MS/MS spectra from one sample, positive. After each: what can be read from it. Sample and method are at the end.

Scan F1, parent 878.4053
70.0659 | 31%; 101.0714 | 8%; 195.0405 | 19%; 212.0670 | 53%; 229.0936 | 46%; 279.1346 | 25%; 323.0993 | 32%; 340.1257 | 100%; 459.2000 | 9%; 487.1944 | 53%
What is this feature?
Small ions: 101.0714 C4H9N2O+. It comes off at 9.9 min.

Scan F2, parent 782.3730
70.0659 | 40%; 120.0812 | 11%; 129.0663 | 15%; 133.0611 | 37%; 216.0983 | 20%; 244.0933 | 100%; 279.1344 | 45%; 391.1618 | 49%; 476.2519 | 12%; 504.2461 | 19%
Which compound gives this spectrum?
Small ions: 129.0663 C5H9N2O2+, 120.0812 C8H10N+. It comes off at 9.9 min.

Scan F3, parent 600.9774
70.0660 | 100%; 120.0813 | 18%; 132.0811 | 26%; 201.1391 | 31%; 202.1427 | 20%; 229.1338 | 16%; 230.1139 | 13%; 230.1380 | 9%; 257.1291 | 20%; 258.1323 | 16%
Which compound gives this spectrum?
Small ions: 132.0811 C9H10N+, 120.0813 C8H10N+. It comes off at 9.7 min.

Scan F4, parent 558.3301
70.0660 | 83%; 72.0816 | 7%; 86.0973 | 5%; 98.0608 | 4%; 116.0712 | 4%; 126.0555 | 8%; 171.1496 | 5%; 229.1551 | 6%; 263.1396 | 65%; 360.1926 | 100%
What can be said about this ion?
[M+H]+ of C29H43N5O6; a weak lead is CC(C)C(N)C(=O)NC(C(=O)N1CCCC1C(=O)N1CCCC1C(=O)NC(Cc1ccccc1)C(=O)O)C(C)C or something close to it. It comes off at 10.4 min.
Structure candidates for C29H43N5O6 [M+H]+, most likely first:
  CC(C)C(N)C(=O)NC(C(=O)N1CCCC1C(=O)N1CCCC1C(=O)NC(Cc1ccccc1)C(=O)O)C(C)C: 0.45
  none of these: 0.55
Assigned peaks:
  360.1926 = C19H26N3O4+ (loss of C10H18N2O2)
  263.1396 = C14H19N2O3+
  229.1551 = C11H21N2O3+
  171.1496 = C9H19N2O+
  126.0555 = C6H8NO2+
  98.0608 = C5H8NO+
  86.0973 = C5H12N+
  72.0816 = C4H10N+
  70.0660 = C4H8N+

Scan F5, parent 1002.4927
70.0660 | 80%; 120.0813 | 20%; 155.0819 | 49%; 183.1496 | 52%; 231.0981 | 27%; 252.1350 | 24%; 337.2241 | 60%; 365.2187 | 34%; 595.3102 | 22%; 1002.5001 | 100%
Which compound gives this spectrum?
Small ions: 155.0819 C7H11N2O2+, 120.0813 C8H10N+. It comes off at 9.8 min.

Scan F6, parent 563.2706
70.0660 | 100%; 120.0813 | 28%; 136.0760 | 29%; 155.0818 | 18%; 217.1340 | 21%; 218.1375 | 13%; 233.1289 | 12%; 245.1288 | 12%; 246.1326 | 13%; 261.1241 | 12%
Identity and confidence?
C30H36N5O6+; most likely C30H35N5O6 as [M+H]+. No structure assigned. Class: Carboxylic acids and derivatives. What was isolated is the M+1 isotope of that ion. It comes off at 10.0 min.

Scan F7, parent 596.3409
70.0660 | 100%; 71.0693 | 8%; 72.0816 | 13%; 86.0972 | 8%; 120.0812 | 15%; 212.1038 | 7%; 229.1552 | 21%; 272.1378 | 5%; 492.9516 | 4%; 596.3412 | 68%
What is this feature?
Small ions: 120.0812 C8H10N+, 86.0972 C5H12N+. It comes off at 10.1 min.

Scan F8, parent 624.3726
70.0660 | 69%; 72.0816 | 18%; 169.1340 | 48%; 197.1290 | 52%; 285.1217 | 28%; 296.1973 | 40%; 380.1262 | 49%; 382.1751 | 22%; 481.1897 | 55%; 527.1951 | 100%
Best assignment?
C29H50N7O8+; most likely C29H49N7O8 as [M+H]+. No structure assigned. It comes off at 10.4 min.
Assigned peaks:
  382.1751 = C18H26N2O7+•
  296.1973 = C15H26N3O3+
  285.1217 = C13H19NO6+•
  197.1290 = C10H17N2O2+
  169.1340 = C9H17N2O+
  72.0816 = C4H10N+
  70.0660 = C4H8N+

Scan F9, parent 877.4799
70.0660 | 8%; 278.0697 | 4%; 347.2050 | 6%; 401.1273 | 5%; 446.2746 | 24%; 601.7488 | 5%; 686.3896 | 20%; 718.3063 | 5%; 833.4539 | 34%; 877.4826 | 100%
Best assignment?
[M+Na]+ of C43H66N8O10; a weak lead is CC(C)C(NC(=O)C(NC(=O)C1CCCN1C(=O)C(N)C(C)O)C(C)C)C(=O)NC(C(=O)N1CCCC1C(=O)N1CCCC1C(=O)NC(Cc1ccccc1)C(=O)O)C(C)C or something close to it. It comes off at 10.0 min.
Structure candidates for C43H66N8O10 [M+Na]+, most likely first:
  CC(C)C(NC(=O)C(NC(=O)C1CCCN1C(=O)C(N)C(C)O)C(C)C)C(=O)NC(C(=O)N1CCCC1C(=O)N1CCCC1C(=O)NC(Cc1ccccc1)C(=O)O)C(C)C: 0.29
  none of these: 0.71
Assigned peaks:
  877.4826 = C43H66N8NaO10+ precursor
  833.4539 = C41H62N8NaO9+ (loss of C2H4O)
  70.0660 = C4H8N+

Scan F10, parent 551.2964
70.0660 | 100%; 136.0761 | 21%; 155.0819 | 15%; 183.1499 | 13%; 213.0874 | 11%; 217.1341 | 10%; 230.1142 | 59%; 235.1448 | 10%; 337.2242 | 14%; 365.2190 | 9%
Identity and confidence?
Small ions: 155.0819 C7H11N2O2+, 136.0761 C8H10NO+. It comes off at 10.4 min.

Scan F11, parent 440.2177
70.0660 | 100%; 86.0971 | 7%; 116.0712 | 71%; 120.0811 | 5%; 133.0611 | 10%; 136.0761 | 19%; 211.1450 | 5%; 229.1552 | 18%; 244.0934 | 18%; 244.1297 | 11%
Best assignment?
Small ions: 136.0761 C8H10NO+, 120.0811 C8H10N+, 116.0712 C5H10NO2+, 86.0971 C5H12N+. It comes off at 10.2 min.

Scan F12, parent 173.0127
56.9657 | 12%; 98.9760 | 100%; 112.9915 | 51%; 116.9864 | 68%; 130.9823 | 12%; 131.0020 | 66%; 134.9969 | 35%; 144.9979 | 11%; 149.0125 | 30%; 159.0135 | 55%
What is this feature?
Likely calcium adduct ion: CaC5H9O4+. It comes off at 10.4 min.

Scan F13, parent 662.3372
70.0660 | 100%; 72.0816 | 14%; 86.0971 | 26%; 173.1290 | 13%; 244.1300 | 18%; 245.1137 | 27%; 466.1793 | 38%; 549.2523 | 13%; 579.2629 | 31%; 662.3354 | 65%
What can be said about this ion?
Ion formula probably C27H48N7O12+. The call may need more than this one scan. It comes off at 10.4 min.
Structure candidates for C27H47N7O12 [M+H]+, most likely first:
  CC(C)C(NC(=O)C(CCC(=O)O)NC(=O)C(NC(=O)C(NC(=O)C(NC(=O)C(N)CC(N)=O)C(C)C)C(C)O)C(C)O)C(=O)O (in silico): 0.12
  none of these: 0.88
Assigned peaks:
  662.3354 = C27H48N7O12+ precursor
  579.2629 = C22H39N6O12+ (loss of C5H9N)
  549.2523 = C21H37N6O11+ (loss of C6H11NO)
  466.1793 = C16H28N5O11+ (loss of C11H20N2O)
  245.1137 = C10H17N2O5+
  244.1300 = C10H18N3O4+
  173.1290 = C8H17N2O2+
  86.0971 = C5H12N+
  72.0816 = C4H10N+
  70.0660 = C4H8N+

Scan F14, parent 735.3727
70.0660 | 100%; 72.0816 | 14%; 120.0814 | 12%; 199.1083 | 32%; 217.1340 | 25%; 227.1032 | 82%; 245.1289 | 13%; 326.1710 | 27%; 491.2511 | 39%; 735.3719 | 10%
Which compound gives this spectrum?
C38H51N6O9+; most likely C38H50N6O9 as [M+H]+. No structure assigned. It comes off at 10.2 min.
Assigned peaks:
  735.3719 = C38H51N6O9+ precursor
  491.2511 = C24H35N4O7+
  326.1710 = C13H22N6O4+•
  245.1289 = C14H17N2O2+
  227.1032 = C10H15N2O4+
  217.1340 = C13H17N2O+
  199.1083 = C9H15N2O3+
  120.0814 = C8H10N+
  72.0816 = C4H10N+
  70.0660 = C4H8N+

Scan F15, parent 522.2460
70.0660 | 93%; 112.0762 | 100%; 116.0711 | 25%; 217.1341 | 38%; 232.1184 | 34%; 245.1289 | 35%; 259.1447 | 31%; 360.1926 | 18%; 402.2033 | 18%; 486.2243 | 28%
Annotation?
C25H36N3O9+; most likely C25H35N3O9 as [M+H]+. No structure assigned. It comes off at 9.8 min.
Structure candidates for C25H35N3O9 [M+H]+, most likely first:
  O=C(CN1CCCC1C(=O)NC(Cc1ccccc1)C(=O)N1CCCC1C(=O)O)C(O)C(O)C(O)CO (in silico): 0.22
  none of these: 0.78
Assigned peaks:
  486.2243 = C25H32N3O7+ (loss of 2 H2O)
  402.2033 = C21H28N3O5+ (loss of C4H8O4)
  360.1926 = C19H26N3O4+ (loss of C6H10O5)
  259.1447 = C15H19N2O2+
  245.1289 = C14H17N2O2+
  232.1184 = C10H18NO5+
  217.1341 = C13H17N2O+
  116.0711 = C5H10NO2+
  112.0762 = C6H10NO+
  70.0660 = C4H8N+

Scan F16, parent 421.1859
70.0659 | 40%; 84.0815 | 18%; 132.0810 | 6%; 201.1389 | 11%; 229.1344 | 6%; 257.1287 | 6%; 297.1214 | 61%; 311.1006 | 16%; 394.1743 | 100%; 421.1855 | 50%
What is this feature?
Ion formula probably C21H26N4NaO4+. It comes off at 10.4 min.
Assigned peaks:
  421.1855 = C21H26N4NaO4+ precursor
  394.1743 = C20H25N3NaO4+ (loss of HCN)
  311.1006 = C15H16N2NaO4+ (loss of C6H10N2)
  297.1214 = C15H18N2NaO3+ (loss of C6H8N2O)
  257.1287 = C15H17N2O2+ (loss of C6H9N2NaO2)
  229.1344 = C14H17N2O+ (loss of C7H9N2NaO3)
  201.1389 = C13H17N2+
  132.0810 = C9H10N+
  84.0815 = C5H10N+
  70.0659 = C4H8N+

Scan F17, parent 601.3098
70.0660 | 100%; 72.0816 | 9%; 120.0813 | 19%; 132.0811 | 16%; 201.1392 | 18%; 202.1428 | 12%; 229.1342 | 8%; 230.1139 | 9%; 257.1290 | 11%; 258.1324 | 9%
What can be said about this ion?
Ion formula probably C30H42N5O8+. What was isolated is the M+1 isotope of that ion. It comes off at 9.8 min.

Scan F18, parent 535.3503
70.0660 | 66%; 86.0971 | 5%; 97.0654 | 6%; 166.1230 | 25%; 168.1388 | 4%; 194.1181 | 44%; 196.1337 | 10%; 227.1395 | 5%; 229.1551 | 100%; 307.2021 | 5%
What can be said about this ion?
Ion formula probably C28H47N4O6+. Another ion of the same compound would help confirm this. It comes off at 10.1 min.
Assigned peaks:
  307.2021 = C17H27N2O3+
  229.1551 = C11H21N2O3+
  227.1395 = C11H19N2O3+
  196.1337 = C11H18NO2+
  194.1181 = C11H16NO2+
  168.1388 = C10H18NO+
  166.1230 = C10H16NO+
  97.0654 = C6H9O+
  86.0971 = C5H12N+
  70.0660 = C4H8N+

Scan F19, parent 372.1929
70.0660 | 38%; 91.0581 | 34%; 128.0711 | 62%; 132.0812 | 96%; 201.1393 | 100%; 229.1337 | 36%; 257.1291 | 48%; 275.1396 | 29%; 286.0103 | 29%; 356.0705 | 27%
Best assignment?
C20H26N3O4+; most likely C20H25N3O4 as [M+H]+. No structure assigned. Class: Carboxylic acids and derivatives. It comes off at 10.4 min.
Structure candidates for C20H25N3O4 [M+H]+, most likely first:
  O=C(O)C1CCCN1C(=O)C(Cc1ccccc1)N1CN2CCCC2C1=O (in silico): 0.10
  none of these: 0.90
Assigned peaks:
  275.1396 = C15H19N2O3+ (loss of C5H7NO)
  257.1291 = C15H17N2O2+ (loss of C5H9NO2)
  229.1337 = C14H17N2O+ (loss of C6H9NO3)
  201.1393 = C13H17N2+ (loss of C7H9NO4)
  132.0812 = C9H10N+
  128.0711 = C6H10NO2+
  70.0660 = C4H8N+

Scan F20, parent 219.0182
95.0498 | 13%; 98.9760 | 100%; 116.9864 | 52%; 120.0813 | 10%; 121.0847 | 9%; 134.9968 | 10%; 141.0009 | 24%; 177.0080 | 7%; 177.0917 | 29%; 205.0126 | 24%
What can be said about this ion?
No annotation. It comes off at 9.9 min.

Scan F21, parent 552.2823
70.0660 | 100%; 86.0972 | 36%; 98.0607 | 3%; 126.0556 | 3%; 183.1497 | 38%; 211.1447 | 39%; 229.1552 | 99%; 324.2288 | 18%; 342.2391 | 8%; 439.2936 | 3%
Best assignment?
Ion formula probably C27H39N5NaO6+. It comes off at 10.1 min.
Assigned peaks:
  342.2391 = C17H32N3O4+
  324.2288 = C17H30N3O3+
  229.1552 = C11H21N2O3+
  211.1447 = C11H19N2O2+
  183.1497 = C10H19N2O+
  86.0972 = C5H12N+
  70.0660 = C4H8N+

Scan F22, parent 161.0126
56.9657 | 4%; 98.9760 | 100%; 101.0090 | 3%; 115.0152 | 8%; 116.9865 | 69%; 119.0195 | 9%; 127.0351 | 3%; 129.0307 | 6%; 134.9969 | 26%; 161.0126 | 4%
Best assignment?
Likely magnesium adduct ion: MgC4H9O3S+. It comes off at 10.2 min.

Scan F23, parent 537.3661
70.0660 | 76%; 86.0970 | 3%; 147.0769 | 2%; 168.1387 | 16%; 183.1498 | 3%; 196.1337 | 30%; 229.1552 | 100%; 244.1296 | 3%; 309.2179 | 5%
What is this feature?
C28H49N4O6+; most likely C28H48N4O6 as [M+H]+. No structure assigned. It comes off at 9.6 min.
Assigned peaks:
  309.2179 = C17H29N2O3+
  229.1552 = C11H21N2O3+
  196.1337 = C11H18NO2+
  168.1387 = C10H18NO+
  70.0660 = C4H8N+

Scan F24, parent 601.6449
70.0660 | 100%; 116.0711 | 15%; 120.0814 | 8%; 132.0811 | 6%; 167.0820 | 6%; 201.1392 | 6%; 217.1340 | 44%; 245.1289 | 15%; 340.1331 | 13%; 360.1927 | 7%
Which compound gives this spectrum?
Small ions: 167.0820 C8H11N2O2+, 132.0811 C9H10N+, 120.0814 C8H10N+, 116.0711 C5H10NO2+. It comes off at 9.8 min.

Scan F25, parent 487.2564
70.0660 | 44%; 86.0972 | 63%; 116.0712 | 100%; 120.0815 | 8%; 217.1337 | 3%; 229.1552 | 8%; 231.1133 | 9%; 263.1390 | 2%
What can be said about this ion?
Ion formula probably C25H35N4O6+. It comes off at 10.4 min.
Structure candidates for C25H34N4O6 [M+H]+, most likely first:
  CC(C)CC(NC(=O)C(Cc1ccccc1)NC(=O)C1CCC(=O)N1)C(=O)N1CCCC1C(=O)O (in silico): 0.14
  none of these: 0.86
Assigned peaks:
  231.1133 = C13H15N2O2+
  229.1552 = C11H21N2O3+
  120.0815 = C8H10N+
  116.0712 = C5H10NO2+
  86.0972 = C5H12N+
  70.0660 = C4H8N+

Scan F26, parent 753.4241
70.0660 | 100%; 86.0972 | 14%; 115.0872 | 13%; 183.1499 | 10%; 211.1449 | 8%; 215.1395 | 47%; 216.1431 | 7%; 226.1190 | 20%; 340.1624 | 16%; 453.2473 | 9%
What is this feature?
Small ions: 115.0872 C5H11N2O+, 86.0972 C5H12N+. It comes off at 9.8 min.

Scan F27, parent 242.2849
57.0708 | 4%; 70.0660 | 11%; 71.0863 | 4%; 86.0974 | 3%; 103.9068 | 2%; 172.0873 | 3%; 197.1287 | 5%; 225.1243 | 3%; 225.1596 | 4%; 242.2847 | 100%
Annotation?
Ion formula C16H36N+; adduct and structure open. It comes off at 9.6 min.

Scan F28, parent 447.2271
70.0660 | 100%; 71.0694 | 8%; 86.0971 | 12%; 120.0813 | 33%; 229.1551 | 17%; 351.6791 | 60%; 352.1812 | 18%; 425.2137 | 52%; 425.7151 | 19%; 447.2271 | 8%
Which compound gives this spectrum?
Small ions: 120.0813 C8H10N+, 86.0971 C5H12N+. It comes off at 9.8 min.

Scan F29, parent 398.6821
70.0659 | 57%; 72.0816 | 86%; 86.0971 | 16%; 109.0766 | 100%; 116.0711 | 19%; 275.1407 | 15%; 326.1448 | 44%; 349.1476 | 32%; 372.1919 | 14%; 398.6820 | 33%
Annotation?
Small ions: 116.0711 C5H10NO2+, 109.0766 C6H9N2+, 86.0971 C5H12N+. It comes off at 9.7 min.

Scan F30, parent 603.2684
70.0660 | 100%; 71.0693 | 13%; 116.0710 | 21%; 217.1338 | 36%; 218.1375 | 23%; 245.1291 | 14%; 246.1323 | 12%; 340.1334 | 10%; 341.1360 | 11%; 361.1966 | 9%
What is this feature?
C29H40N5O7S+; most likely C29H39N5O7S as [M+H]+. No structure assigned. Class: Polypeptides. What was isolated is the M+1 isotope of that ion. It comes off at 9.6 min.

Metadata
Organism: Pseudomonas baetica
Mass spectrometer: Q Exactive
Preparation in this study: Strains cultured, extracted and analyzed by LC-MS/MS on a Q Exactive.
Strain: 04-6(1)
Project: Tiny Earth JGI strains Batch 1
